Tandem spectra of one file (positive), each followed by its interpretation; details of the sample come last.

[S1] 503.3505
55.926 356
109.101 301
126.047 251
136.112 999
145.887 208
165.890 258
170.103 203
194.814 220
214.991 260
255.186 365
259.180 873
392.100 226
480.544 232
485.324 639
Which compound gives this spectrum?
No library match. No confident formula. Low-mass fragments fit 170.103 C6H12N5O+, 136.112 C9H14N+, 109.101 C8H13+. RT 5.7 min.

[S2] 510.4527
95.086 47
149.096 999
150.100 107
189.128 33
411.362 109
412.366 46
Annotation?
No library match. Candidate ion formulas, none certain: C31H60NO4+ (score 0.87, explains 71%). If C31H60NO4+: assigned ions: 411.362 C29H47O+, 149.096 C10H13O+, 95.086 C7H11+. RT 5.7 min.

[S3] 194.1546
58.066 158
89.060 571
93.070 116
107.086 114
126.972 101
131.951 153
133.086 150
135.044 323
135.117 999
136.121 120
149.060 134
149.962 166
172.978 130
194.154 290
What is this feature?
Best ion formula, uncertain: C12H20NO+. This spectrum alone may not be enough to confirm it. RT 5.7 min.

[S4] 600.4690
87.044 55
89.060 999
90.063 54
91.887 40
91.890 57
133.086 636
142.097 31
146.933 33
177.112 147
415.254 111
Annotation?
[M+NH4]+ of C30H62O10; probably Polidocanol, CCCCCCCCCCCCOCCOCCOCCOCCOCCOCCOCCOCCOCCO or a near isomer. Confidence 0.86. RT 5.9 min.
Possible structures for C30H62O10 [M+NH4]+ (probability): Polidocanol, CCCCCCCCCCCCOCCOCCOCCOCCOCCOCCOCCOCCOCCO: 0.86; other: 0.14
Fragment ions: 415.254: C18H39O10+; 177.112: C8H17O4+; 133.086: C6H13O3+; 89.060: C4H9O2+; 87.044: C4H7O2+

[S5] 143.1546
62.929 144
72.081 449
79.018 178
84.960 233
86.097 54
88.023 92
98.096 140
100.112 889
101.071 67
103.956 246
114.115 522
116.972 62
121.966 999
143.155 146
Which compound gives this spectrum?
Ion C8H19N2+, likely [M+H]+ of C8H18N2; structure open. Confidence 0.80. RT 5.4 min.
Fragment ions: 143.155: precursor; 100.112: C6H14N+; 98.096: C6H12N+; 86.097: C5H12N+; 72.081: C4H10N+

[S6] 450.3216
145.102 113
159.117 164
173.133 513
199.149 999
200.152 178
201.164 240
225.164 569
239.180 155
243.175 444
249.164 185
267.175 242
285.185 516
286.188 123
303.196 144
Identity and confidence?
[M+NH4]+ of C26H40O5; a weak lead is CCC(C)(CC)C(=O)OC1CC(C)C=C2C=CC(C)C(CCC3CC(O)CC(=O)O3)C21 or something close to it. Confidence 0.52. RT 5.4 min.
Possible structures for C26H40O5 [M+NH4]+ (probability): CCCC(C)(C)C(=O)OC1CC(C)C=C2C=CC(C)C(CCC3CC(O)CC(=O)O3)C21: 0.17; CCC(C)(CC)C(=O)OC1CC(C)C=C2C=CC(C)C(CCC3CC(O)CC(=O)O3)C21: 0.14; other: 0.69
Fragment ions: 303.196: C19H27O3+; 243.175: C17H23O+; 239.180: C18H23+; 225.164: C17H21+; 201.164: C15H21+; 199.149: C15H19+; 173.133: C13H17+; 159.117: C12H15+; 145.102: C11H13+

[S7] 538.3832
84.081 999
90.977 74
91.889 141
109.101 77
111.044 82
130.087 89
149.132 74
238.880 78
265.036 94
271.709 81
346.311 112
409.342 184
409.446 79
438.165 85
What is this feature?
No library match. No confident formula. Neutral losses: C5H7NO3 to 409.342. Low-mass fragments fit 149.132 C11H17+, 130.087 C6H12NO2+, 111.044 C6H7O2+, 109.101 C8H13+, 84.081 C5H10N+. Commonly read as 84.081 (lysine or pipecolate immonium), though other structures fit. RT 5.4 min.

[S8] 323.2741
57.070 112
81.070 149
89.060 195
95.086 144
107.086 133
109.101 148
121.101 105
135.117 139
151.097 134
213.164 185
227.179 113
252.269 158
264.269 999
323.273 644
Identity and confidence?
Best ion formula, uncertain: C24H35+. This ion alone may not settle the call. RT 5.8 min.

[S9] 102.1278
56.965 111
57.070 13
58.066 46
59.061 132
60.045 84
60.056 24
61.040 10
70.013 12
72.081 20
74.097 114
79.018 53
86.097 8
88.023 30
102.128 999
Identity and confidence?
Ion C6H16N+, likely [M+H]+ of C6H15N; structure open. RT 5.9 min.

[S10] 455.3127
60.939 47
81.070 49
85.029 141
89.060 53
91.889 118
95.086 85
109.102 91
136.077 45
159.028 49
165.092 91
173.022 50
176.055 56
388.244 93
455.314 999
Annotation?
Best ion formula, uncertain: C27H44NaO4+. This ion alone may not settle the call. Confidence 0.83. RT 5.8 min.
Fragment ions: 455.314: precursor; 173.022: C8H6NaO3+; 165.092: C10H13O2+; 109.102: C8H13+; 95.086: C7H11+; 85.029: C4H5O2+; 81.070: C6H9+

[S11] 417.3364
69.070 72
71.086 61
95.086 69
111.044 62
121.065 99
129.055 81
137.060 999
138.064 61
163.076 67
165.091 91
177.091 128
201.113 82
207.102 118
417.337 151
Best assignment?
Best ion formula, uncertain: C27H45O3+. Confidence 0.90. RT 5.9 min.
Fragment ions: 417.337: precursor; 207.102: C12H15O3+; 177.091: C11H13O2+; 165.091: C10H13O2+; 163.076: C10H11O2+; 137.060: C8H9O2+; 129.055: C6H9O3+; 121.065: C8H9O+; 111.044: C6H7O2+; 95.086: C7H11+; 71.086: C5H11+; 69.070: C5H9+

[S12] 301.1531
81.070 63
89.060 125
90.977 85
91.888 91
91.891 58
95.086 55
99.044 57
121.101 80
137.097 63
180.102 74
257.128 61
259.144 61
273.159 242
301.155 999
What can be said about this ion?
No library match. No confident formula. Neutral losses: CO to 273.159, C2H2O to 259.144. Low-mass fragments fit 137.097 C9H13O+, 121.101 C9H13+, 99.044 C5H7O2+, 95.086 C7H11+, 89.060 C4H9O2+, 81.070 C6H9+. Commonly read as 89.060 (polyethylene glycol unit), though other structures fit. RT 5.7 min.

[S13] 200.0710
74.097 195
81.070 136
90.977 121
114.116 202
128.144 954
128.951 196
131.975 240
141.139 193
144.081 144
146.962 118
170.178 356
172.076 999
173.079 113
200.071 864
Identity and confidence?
Best ion formula, uncertain: C12H10NO2+. This spectrum alone may not be enough to confirm it. Some main peaks are unassigned, so the spectrum may be mixed. RT 5.7 min.

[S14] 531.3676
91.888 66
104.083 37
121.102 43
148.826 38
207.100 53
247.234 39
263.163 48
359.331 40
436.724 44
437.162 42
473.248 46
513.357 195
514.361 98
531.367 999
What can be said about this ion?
Best ion formula, uncertain: C32H51O6+. This scan alone may not settle the call. RT 5.7 min.

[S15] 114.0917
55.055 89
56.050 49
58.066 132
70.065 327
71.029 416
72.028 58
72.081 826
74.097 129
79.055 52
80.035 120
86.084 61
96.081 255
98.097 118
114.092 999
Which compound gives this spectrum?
Ion C6H12NO+, likely [M+H]+ of C6H11NO; structure open. Confidence 0.86. RT 5.9 min.
Possible structures for C6H11NO [M+H]+ (probability): 3-iminohexan-2-one, CCCC(=N)C(C)=O: 0.08; 2-Acetylpyrrolidine, CC(=O)C1CCCN1: 0.05; 5-iminohexan-2-one, CC(=N)CCC(C)=O: 0.03; other: 0.84
Fragment ions: 114.092: precursor; 96.081: C6H10N+; 79.055: C6H7+; 72.081: C4H10N+; 70.065: C4H8N+; 58.066: C3H8N+; 56.050: C3H6N+; 55.055: C4H7+

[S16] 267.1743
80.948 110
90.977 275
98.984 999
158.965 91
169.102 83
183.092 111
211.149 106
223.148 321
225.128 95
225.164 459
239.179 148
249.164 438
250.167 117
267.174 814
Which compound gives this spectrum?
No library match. No confident formula. Neutral losses: H2O to 249.164, CO to 239.179, C2H2O to 225.164. Low-mass fragments fit 169.102 C13H13+. RT 5.4 min.

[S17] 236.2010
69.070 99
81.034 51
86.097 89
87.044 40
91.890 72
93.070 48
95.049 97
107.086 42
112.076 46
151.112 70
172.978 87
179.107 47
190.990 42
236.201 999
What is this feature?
Best ion formula, uncertain: C15H26NO+. Confidence 0.89. RT 5.5 min.
Fragment ions: 236.201: precursor; 151.112: C10H15O+; 112.076: C6H10NO+; 107.086: C8H11+; 95.049: C6H7O+; 93.070: C7H9+; 86.097: C5H12N+; 81.034: C5H5O+; 69.070: C5H9+

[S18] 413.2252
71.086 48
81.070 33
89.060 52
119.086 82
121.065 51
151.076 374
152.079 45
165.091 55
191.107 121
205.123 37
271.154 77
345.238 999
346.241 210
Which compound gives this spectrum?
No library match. No confident formula. Low-mass fragments fit 121.065 C8H9O+, 119.086 C9H11+, 89.060 C4H9O2+. RT 5.9 min.

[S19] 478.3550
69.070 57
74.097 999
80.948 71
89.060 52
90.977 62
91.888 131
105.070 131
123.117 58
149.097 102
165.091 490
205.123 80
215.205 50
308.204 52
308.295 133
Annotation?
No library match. Candidate ion formulas, none certain: C28H48NO5+ (score 0.27, explains 61%). Low-mass fragments fit 149.097 C10H13O+, 123.117 C9H15+, 105.070 C8H9+, 89.060 C4H9O2+, 74.097 C4H12N+, 69.070 C5H9+. RT 5.4 min.

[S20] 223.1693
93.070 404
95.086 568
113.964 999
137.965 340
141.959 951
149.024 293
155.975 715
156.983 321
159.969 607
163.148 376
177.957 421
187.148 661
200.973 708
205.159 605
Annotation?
Best ion formula, uncertain: C14H23O2+. Some main peaks are unassigned, so the spectrum may be mixed. RT 5.8 min.

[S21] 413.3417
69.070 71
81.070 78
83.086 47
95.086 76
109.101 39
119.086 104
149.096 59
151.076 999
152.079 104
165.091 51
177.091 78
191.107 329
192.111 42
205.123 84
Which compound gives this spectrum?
[M+H]+ of C28H44O2; a weak lead is CC(C)=CCCC(C)CCCC(C)=CCCC1(C)CCc2cc(O)c(C)c(C)c2O1 or something close to it. Confidence 0.51. RT 5.8 min.
Possible structures for C28H44O2 [M+H]+ (probability): CC(C)=CCCC(C)CCCC(C)=CCCC1(C)CCc2cc(O)c(C)c(C)c2O1: 0.31; CC(=CCCC1(C)CCc2c(C)c(O)cc(C)c2O1)CCC=C(C)CCCC(C)C: 0.18; C=CC(C(C)CCC=C(C)CCCC(C)C)C1(C)CCc2c(C)c(O)cc(C)c2O1: 0.04; other: 0.47
Fragment ions: 205.123: C13H17O2+; 191.107: C12H15O2+; 177.091: C11H13O2+; 165.091: C10H13O2+; 151.076: C9H11O2+; 149.096: C10H13O+; 119.086: C9H11+; 95.086: C7H11+; 83.086: C6H11+; 81.070: C6H9+; 69.070: C5H9+

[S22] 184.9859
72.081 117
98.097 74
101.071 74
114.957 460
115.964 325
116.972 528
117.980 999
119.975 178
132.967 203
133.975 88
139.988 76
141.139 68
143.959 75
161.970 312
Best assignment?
Likely inorganic or metal-containing ion. This scan alone may not settle the call. Confidence 0.78. RT 5.9 min.

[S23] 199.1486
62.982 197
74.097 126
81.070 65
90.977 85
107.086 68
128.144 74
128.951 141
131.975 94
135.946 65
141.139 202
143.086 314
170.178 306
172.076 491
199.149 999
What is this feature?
Best ion formula, uncertain: C15H19+. This spectrum alone may not be enough to confirm it. Some main peaks are unassigned, so the spectrum may be mixed. RT 5.5 min.

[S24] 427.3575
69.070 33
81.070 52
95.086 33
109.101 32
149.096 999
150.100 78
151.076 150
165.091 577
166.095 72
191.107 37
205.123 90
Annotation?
Ion C29H47O2+, likely [M+H]+ of C29H46O2; structure open. Confidence 0.83. RT 5.9 min.
Possible structures for C29H46O2 [M+H]+ (probability): CC(C)=CCCC(C)=CCCC(C)CCCC1(C)CCc2c(C)c(O)c(C)c(C)c2O1: 0.43; CC(C)=CCCC(C)=CCCC(C)=CCCC(C)CCc1c(C)c(O)c(C)c(C)c1O: 0.11; other: 0.46
Fragment ions: 205.123: C13H17O2+; 165.091: C10H13O2+; 151.076: C9H11O2+; 149.096: C10H13O+; 81.070: C6H9+

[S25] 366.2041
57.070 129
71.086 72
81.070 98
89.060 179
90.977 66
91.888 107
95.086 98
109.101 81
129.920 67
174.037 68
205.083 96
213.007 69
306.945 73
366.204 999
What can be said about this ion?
[M+Na]+ of C21H29NO3; best candidate, uncertain: Piperolein B, O=C(CCCCCCC=Cc1ccc2c(c1)OCO2)N1CCCCC1. This ion alone may not settle the call. Confidence 0.54. RT 5.7 min.
Fragment ions: 366.204: precursor; 109.101: C8H13+; 95.086: C7H11+; 81.070: C6H9+; 71.086: C5H11+; 57.070: C4H9+

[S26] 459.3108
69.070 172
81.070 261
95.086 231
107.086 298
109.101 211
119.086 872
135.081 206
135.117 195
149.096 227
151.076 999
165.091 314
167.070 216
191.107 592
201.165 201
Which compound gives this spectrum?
Best ion formula, uncertain: C28H43O5+. This spectrum alone may not be enough to confirm it. Confidence 0.55. RT 5.5 min.
Fragment ions: 201.165: C15H21+; 191.107: C12H15O2+; 167.070: C9H11O3+; 165.091: C10H13O2+; 151.076: C9H11O2+; 149.096: C10H13O+; 135.117: C10H15+; 135.081: C9H11O+; 119.086: C9H11+; 109.101: C8H13+; 107.086: C8H11+; 95.086: C7H11+; 81.070: C6H9+; 69.070: C5H9+

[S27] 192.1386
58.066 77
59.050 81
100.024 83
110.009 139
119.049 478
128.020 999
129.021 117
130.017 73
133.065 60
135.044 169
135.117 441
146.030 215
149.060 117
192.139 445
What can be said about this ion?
Best ion formula, uncertain: C12H18NO+. Some main peaks are unassigned, so the spectrum may be mixed. RT 5.5 min.

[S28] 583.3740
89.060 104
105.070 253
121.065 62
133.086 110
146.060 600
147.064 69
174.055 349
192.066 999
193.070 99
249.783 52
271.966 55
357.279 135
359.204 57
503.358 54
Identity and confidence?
Ion C34H51N2O6+, likely [M+NH4]+ of C34H47NO6; structure open. Confidence 0.79. RT 5.7 min.
Possible structures for C34H47NO6 [M+NH4]+ (probability): CC(CCC(=O)O)C1CCC2C3C(O)CC4CC(OC(=O)CC5C(=O)Nc6ccccc65)CCC4(C)C3CCC12C (in silico): 0.13; CC(CCC(=O)O)C1CCC2C3CC(O)C4CC(OC(=O)CC5C(=O)Nc6ccccc65)CCC4(C)C3CCC12C (in silico): 0.07; other: 0.80
Fragment ions: 357.279: C24H37O2+; 192.066: C10H10NO3+; 174.055: C10H8NO2+; 146.060: C9H8NO+; 121.065: C8H9O+; 105.070: C8H9+

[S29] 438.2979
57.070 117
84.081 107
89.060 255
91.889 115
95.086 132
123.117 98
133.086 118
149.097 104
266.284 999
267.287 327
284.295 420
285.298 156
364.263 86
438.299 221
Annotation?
Ion C21H45NO6P+, likely [M+H]+ of C21H44NO6P; structure open. Class: Glycerophospholipids. Confidence 0.90. RT 5.4 min.
Fragment ions: 438.299: precursor; 364.263: C18H39NO4P+; 284.295: C18H38NO+; 266.284: C18H36N+; 149.097: C10H13O+; 123.117: C9H15+; 95.086: C7H11+; 84.081: C5H10N+; 57.070: C4H9+

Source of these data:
Source: Homo sapiens
Acquired on: Q Exactive
Preparation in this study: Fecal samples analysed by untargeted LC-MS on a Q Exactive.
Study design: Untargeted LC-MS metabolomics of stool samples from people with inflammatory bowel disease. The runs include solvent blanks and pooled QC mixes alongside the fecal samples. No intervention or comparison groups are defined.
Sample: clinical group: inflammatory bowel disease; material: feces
Title: IBD Stool Samples Metabolomics
Keywords: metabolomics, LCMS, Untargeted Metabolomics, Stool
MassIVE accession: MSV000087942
